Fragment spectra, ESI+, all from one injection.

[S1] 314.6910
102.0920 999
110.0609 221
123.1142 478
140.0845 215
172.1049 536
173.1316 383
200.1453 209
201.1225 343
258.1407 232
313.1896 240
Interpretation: Low-mass fragments fit 110.0609 C6H8NO+. Formula: undetermined. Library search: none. It comes off at 138 s.

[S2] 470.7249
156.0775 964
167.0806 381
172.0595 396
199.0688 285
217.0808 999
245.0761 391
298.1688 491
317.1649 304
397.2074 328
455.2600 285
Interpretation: Formula: undetermined. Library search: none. It comes off at 148 s.

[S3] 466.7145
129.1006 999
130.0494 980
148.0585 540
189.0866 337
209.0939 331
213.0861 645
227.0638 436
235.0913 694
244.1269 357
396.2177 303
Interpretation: Formula: undetermined. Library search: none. It comes off at 149 s.

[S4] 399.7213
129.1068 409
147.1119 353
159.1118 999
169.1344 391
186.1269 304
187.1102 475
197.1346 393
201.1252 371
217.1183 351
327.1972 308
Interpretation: Low-mass fragments fit 147.1119 C6H15N2O2+. Formula: undetermined. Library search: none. It comes off at 151 s.

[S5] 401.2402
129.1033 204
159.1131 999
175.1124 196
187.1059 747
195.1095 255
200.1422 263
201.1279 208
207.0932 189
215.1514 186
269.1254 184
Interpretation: Low-mass fragments fit 129.1033 C6H13N2O+. Formula: undetermined. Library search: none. It comes off at 153 s.

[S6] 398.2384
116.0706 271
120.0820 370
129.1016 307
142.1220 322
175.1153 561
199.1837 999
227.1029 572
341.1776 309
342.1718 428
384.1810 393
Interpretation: Low-mass fragments fit 120.0820 C8H10N+, 116.0706 C5H10NO2+. Often a marker: 120.0820 (phenylalanine immonium); isomers are possible. Formula: undetermined. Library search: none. It comes off at 154 s.

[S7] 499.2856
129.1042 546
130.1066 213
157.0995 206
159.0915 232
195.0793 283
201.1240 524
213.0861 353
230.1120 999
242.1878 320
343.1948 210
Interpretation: Low-mass fragments fit 159.0915 C10H11N2+. Often a marker: 159.0915 (tryptophan immonium); isomers are possible. Formula: undetermined. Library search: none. It comes off at 161 s.

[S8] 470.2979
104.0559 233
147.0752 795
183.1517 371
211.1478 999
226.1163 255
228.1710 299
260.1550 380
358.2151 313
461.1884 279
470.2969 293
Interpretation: Low-mass fragments fit 147.0752 C5H11N2O3+. Formula: undetermined. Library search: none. It comes off at 165 s.

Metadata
Sample origin: Oculina patagonica
Instrument: maXis
Treatment: coral with the two vibrios in the same membrane
Setting: 20 °C
Method: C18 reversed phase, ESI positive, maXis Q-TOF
Material: coral tissue
Project: Metabolomes from O. patagonica - V. mediterranei - V. coralliilyticus co-cultures
Accession: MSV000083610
